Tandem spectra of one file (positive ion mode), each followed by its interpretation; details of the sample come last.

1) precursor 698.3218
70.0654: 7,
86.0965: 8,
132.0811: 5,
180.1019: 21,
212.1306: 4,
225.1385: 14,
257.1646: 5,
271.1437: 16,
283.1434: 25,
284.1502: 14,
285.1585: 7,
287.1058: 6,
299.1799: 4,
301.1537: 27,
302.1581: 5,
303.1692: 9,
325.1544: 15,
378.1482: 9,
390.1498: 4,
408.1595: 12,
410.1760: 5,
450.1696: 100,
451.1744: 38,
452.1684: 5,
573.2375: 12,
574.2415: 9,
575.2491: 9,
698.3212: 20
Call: C35H48N5O8S+; most likely C35H47N5O8S as [M+H]+. No structure assigned. Likely class: Tetrapyrroles and derivatives. Elutes at 3.2 min.
Annotated peaks: 698.3212 = C35H48N5O8S+ precursor | 573.2375 = C28H37N4O7S+ (loss of C7H11NO) | 452.1684 = C25H26NO7+ | 408.1595 = C19H26N3O5S+ | 257.1646 = C16H21N2O+ | 180.1019 = C10H14NO2+ | 132.0811 = C9H10N+ | 86.0965 = C5H12N+ | 70.0654 = C4H8N+

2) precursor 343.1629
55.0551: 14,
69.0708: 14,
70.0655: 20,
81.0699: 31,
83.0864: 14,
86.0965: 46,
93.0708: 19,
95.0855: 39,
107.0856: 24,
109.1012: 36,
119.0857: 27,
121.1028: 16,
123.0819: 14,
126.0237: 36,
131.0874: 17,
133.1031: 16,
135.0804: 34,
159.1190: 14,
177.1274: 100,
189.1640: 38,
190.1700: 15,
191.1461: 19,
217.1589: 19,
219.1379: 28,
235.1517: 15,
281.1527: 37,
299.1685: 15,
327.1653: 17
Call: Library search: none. No confident formula. Small ions: 119.0857 C9H11+, 109.1012 C8H13+, 107.0856 C8H11+, 95.0855 C7H11+, 93.0708 C7H9+, 86.0965 C5H12N+, 83.0864 C6H11+, 81.0699 C6H9+, 70.0655 C4H8N+, 69.0708 C5H9+, 55.0551 C4H7+. Elutes at 3.2 min.

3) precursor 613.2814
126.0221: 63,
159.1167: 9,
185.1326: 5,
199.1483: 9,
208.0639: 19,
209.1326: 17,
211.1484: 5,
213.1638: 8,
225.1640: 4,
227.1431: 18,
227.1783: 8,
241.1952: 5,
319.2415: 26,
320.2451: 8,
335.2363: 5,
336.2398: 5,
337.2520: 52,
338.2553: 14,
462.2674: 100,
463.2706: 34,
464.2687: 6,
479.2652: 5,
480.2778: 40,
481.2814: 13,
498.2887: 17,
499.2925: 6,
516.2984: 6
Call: Tentatively 3-Sulfocholyltaurine, CC(CCC(=O)NCCS(=O)(=O)O)C1CCC2C3C(O)CC4CC(OS(=O)(=O)O)CCC4(C)C3CC(O)C12C or a related isomer (C26H45NO10S2, [M+NH4]+). Elutes at 3.3 min.
Chance of each structure for C26H45NO10S2 [M+NH4]+: 0.28 3-Sulfocholyltaurine, CC(CCC(=O)NCCS(=O)(=O)O)C1CCC2C3C(O)CC4CC(OS(=O)(=O)O)CCC4(C)C3CC(O)C12C | 0.14 CC(CCC(=O)NCCS(=O)(=O)O)C1CCC2C3C(OS(=O)(=O)O)CC4CC(O)CCC4(C)C3CC(O)C12C | 0.03 CC(CCC(=O)NCCS(=O)(=O)O)C1CCC2C3C(O)CC4CC(O)CCC4(C)C3CC(OS(=O)(=O)O)C12C (in silico) | 0.55 something else
Annotated peaks: 516.2984 = C26H46NO7S+ (loss of H3NO3S) | 498.2887 = C23H48NO6S2+ (loss of C3HNO4) | 479.2652 = C23H43O8S+ (loss of C3H6N2O2S) | 464.2687 = C22H42NO7S+ (loss of C4H7NO3S) | 241.1952 = C18H25+ | 227.1783 = C17H23+ | 227.1431 = C16H19O+ | 225.1640 = C17H21+ | 213.1638 = C16H21+ | 211.1484 = C16H19+ | 208.0639 = C7H14NO4S+ | 199.1483 = C15H19+ | 185.1326 = C14H17+ | 159.1167 = C12H15+ | 126.0221 = C2H8NO3S+

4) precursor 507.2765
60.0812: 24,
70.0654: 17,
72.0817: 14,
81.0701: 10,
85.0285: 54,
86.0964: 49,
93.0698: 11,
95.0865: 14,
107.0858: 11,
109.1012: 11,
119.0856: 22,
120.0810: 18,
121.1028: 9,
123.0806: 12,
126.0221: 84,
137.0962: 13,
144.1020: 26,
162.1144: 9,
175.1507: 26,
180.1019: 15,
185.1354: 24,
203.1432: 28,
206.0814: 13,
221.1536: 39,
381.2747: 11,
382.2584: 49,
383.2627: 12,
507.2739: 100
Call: Tentative composition C23H43N2O8S+. Elutes at 3.2 min.
Annotated peaks: 507.2739 = C23H43N2O8S+ precursor | 382.2584 = C21H36NO5+ (loss of C2H7NO3S) | 381.2747 = C21H37N2O4+ (loss of C2H6O4S) | 221.1536 = C14H21O2+ | 206.0814 = C11H12NO3+ | 203.1432 = C14H19O+ | 185.1354 = C11H21S+ | 180.1019 = C10H14NO2+ | 175.1507 = C10H23S+ | 162.1144 = C10H14N2+• | 144.1020 = C7H14NO2+ | 137.0962 = C9H13O+ | 126.0221 = C2H8NO3S+ | 123.0806 = C8H11O+ | 120.0810 = C8H10N+ | 119.0856 = C9H11+ | 109.1012 = C8H13+ | 107.0858 = C8H11+ | 95.0865 = C7H11+ | 93.0698 = C7H9+ | 86.0964 = C5H12N+ | 85.0285 = C4H5O2+ | 81.0701 = C6H9+ | 72.0817 = C4H10N+ | 70.0654 = C4H8N+ | 60.0812 = C3H10N+

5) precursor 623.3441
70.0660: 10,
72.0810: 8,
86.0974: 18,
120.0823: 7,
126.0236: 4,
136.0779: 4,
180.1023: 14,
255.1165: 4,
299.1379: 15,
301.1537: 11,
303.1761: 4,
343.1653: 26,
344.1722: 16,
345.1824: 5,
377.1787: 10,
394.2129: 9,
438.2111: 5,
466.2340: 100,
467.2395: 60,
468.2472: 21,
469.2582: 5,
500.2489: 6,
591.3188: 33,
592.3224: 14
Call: Tentative composition C34H47N4O7+. Elutes at 3.2 min.
Annotated peaks: 591.3188 = C33H43N4O6+ (loss of CH4O) | 469.2582 = C28H37O6+ (loss of C6H10N4O) | 468.2472 = C26H34N3O5+ (loss of C8H13NO2) | 467.2395 = C28H35O6+ (loss of C6H12N4O) | 466.2340 = C26H32N3O5+ (loss of C8H15NO2) | 394.2129 = C23H28N3O3+ | 344.1722 = C16H26NO7+ | 343.1653 = C19H23N2O4+ | 303.1761 = C22H23O+ | 301.1537 = C17H21N2O3+ | 299.1379 = C17H19N2O3+ | 255.1165 = C20H15+ | 180.1023 = C10H14NO2+ | 86.0974 = C5H12N+ | 72.0810 = C4H10N+ | 70.0660 = C4H8N+

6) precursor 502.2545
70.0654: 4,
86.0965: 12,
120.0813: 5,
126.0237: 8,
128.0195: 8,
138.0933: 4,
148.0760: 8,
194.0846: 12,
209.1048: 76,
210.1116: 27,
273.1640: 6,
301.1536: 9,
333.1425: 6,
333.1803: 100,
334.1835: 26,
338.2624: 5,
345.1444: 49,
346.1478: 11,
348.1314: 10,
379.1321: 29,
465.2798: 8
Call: Tentative composition C21H36N5O9+. This spectrum alone may not be enough to confirm it. Elutes at 3.3 min.
Annotated peaks: 379.1321 = C12H21N5O9+• | 348.1314 = C14H22NO9+ (loss of C7H14N4) | 345.1444 = C18H21N2O5+ (loss of C3H15N3O4) | 333.1803 = C18H25N2O4+ (loss of C3H11N3O5) | 210.1116 = C11H16NO3+ | 194.0846 = C13H10N2+• | 148.0760 = C9H10NO+ | 120.0813 = C8H10N+ | 86.0965 = C5H12N+ | 70.0654 = C4H8N+

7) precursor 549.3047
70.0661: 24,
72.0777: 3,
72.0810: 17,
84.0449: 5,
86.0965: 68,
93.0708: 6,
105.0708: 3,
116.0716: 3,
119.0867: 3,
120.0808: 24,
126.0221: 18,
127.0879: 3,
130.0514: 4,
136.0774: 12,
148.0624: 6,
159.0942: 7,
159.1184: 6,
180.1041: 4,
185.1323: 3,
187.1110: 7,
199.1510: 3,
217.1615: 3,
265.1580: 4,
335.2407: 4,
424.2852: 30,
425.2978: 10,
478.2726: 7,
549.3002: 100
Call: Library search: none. No confident formula. Small ions: 120.0808 C8H10N+, 93.0708 C7H9+, 86.0965 C5H12N+, 84.0449 C4H6NO+, 72.0810 C4H10N+, 70.0661 C4H8N+. Elutes at 3.2 min.

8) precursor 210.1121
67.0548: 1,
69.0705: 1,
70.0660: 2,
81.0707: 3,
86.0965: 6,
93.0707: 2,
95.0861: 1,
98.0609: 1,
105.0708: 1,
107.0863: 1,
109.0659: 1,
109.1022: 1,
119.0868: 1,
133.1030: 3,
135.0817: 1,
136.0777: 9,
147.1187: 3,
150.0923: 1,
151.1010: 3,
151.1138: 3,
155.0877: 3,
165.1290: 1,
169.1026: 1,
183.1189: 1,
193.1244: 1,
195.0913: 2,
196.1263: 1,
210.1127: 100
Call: C11H16NO3+; most likely C11H15NO3 as [M+H]+. No structure assigned. Elutes at 3.3 min.

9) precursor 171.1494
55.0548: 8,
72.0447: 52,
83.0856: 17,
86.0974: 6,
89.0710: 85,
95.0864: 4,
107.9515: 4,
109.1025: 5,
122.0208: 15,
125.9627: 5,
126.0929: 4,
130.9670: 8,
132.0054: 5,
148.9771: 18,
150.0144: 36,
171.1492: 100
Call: [M+H]+ of C9H18N2O; best candidate, uncertain: 3-Cyclohexyl-1,1-dimethylurea, CN(C)C(=O)NC1CCCCC1. Elutes at 3.2 min.
Chance of each structure for C9H18N2O [M+H]+: 0.62 3-Cyclohexyl-1,1-dimethylurea, CN(C)C(=O)NC1CCCCC1 | 0.38 something else
Annotated peaks: 171.1492 = C9H19N2O+ precursor | 109.1025 = C8H13+ (loss of CH6N2O) | 95.0864 = C7H11+ (loss of C2H8N2O) | 89.0710 = C3H9N2O+ (loss of C6H10) | 86.0974 = C5H12N+ (loss of C4H7NO) | 83.0856 = C6H11+ (loss of C3H8N2O) | 72.0447 = C3H6NO+ (loss of C6H13N) | 55.0548 = C4H7+ (loss of C5H12N2O)

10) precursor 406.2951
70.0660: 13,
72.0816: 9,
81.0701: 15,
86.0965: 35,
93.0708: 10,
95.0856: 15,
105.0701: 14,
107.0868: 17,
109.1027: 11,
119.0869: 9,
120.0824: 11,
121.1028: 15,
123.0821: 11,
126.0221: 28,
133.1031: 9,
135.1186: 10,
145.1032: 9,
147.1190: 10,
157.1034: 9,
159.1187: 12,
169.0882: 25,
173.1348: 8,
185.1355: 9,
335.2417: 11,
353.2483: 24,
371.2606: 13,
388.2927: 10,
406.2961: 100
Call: Tentative composition C24H40NO4+. Elutes at 3.2 min.
Annotated peaks: 406.2961 = C24H40NO4+ precursor | 371.2606 = C24H35O3+ (loss of H2O + NH3) | 353.2483 = C24H33O2+ (loss of 2 H2O + NH3) | 169.0882 = C12H11N+• | 107.0868 = C8H11+ | 105.0701 = C8H9+ | 95.0856 = C7H11+ | 93.0708 = C7H9+ | 86.0965 = C5H12N+ | 81.0701 = C6H9+ | 72.0816 = C4H10N+ | 70.0660 = C4H8N+

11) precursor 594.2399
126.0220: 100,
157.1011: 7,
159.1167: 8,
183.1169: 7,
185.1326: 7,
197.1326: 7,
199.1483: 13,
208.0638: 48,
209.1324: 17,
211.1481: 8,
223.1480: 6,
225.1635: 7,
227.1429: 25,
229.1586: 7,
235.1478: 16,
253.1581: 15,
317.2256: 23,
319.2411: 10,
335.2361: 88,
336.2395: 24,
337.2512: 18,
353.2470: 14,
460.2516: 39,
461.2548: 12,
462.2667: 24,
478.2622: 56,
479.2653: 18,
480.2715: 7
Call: C26H44NO10S2+; most likely C26H43NO10S2 as [M+H]+. No structure assigned. Likely class: Steroids and steroid derivatives. Elutes at 3.2 min.
Annotated peaks: 462.2667 = C22H40NO9+ (loss of C4H4OS2) | 460.2516 = C22H38NO9+ (loss of C4H6OS2) | 353.2470 = C24H33O2+ | 337.2512 = C24H33O+ | 335.2361 = C24H31O+ | 319.2411 = C24H31+ | 317.2256 = C24H29+ | 253.1581 = C18H21O+ | 235.1478 = C18H19+ | 229.1586 = C16H21O+ | 227.1429 = C16H19O+ | 225.1635 = C17H21+ | 223.1480 = C17H19+ | 211.1481 = C16H19+ | 209.1324 = C16H17+ | 208.0638 = C7H14NO4S+ | 199.1483 = C15H19+ | 197.1326 = C15H17+ | 185.1326 = C14H17+ | 183.1169 = C14H15+ | 159.1167 = C12H15+ | 157.1011 = C12H13+ | 126.0220 = C2H8NO3S+

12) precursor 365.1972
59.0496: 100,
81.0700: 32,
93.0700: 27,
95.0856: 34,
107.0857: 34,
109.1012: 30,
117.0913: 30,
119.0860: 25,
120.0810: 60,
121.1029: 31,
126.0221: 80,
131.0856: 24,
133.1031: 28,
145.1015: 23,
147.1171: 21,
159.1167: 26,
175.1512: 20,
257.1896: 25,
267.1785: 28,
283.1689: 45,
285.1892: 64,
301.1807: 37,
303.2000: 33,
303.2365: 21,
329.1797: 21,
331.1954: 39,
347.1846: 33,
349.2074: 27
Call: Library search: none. No confident formula. Neutral losses: CH2O2 + H2O to 301.1807. Small ions: 159.1167 C12H15+, 147.1171 C11H15+, 145.1015 C11H13+, 131.0856 C10H11+, 120.0810 C8H10N+, 119.0860 C9H11+, 109.1012 C8H13+, 107.0857 C8H11+, 95.0856 C7H11+, 93.0700 C7H9+, 81.0700 C6H9+, 59.0496 C3H7O+. Elutes at 3.3 min.

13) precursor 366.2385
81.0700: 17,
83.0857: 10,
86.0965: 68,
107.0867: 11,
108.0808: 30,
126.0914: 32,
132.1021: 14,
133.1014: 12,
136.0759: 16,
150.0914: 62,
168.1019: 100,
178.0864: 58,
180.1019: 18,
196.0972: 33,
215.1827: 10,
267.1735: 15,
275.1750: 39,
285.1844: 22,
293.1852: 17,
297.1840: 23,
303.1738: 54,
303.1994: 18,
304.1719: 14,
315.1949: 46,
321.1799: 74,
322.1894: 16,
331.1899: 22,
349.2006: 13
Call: Probably not a sample metabolite as such: calcium adduct ion, CaC15H38N2O5+. Elutes at 3.2 min.

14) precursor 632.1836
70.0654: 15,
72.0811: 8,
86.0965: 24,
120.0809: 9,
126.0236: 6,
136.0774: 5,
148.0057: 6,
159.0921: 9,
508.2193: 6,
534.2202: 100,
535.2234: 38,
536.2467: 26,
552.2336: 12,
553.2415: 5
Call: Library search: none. No confident formula. Small ions: 120.0809 C8H10N+, 86.0965 C5H12N+, 72.0811 C4H10N+, 70.0654 C4H8N+. Elutes at 3.2 min.

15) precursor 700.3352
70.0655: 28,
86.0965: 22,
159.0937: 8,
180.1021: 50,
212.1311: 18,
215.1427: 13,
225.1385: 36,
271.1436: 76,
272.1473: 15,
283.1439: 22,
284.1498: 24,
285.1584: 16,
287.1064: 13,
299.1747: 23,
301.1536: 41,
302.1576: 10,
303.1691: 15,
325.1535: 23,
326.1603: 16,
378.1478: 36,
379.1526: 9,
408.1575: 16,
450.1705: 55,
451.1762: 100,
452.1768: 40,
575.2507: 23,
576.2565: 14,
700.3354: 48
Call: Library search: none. No confident formula. Small ions: 86.0965 C5H12N+, 70.0655 C4H8N+. Elutes at 3.2 min.

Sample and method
Organism or sample type: Mus musculus
MS platform: Q-Exactive
Preparation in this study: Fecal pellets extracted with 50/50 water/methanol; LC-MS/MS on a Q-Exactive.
Time: collection 2
Medium: high-fat diet
Cage: 5
Extract: 50/50 water/methanol
Latitude and longitude as deposited: 32.84 N, 117.26 W
Dose: 6 weeks
Material: feces
Genotype: LDLR knockout
Setting: In chamber
Treatment: intermittent hypoxia (IHH)
Title: Mouse Fecal Metabolites
